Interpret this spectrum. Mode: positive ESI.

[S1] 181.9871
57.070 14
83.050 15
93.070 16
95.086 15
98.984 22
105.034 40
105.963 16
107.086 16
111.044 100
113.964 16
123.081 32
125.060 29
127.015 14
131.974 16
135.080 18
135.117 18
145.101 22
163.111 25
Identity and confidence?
Likely iron adduct ion: FeC3H10O5+. A better scan would help confirm this. Eluted at 16.7 min.

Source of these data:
Source: Pavona decussata
Instrument: ThermoTM Q-ExactiveTM mass spectrometer
Study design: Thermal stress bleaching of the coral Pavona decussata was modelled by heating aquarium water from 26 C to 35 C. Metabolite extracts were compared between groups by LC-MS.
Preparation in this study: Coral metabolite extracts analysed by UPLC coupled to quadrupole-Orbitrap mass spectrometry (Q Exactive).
Material: coral
Title: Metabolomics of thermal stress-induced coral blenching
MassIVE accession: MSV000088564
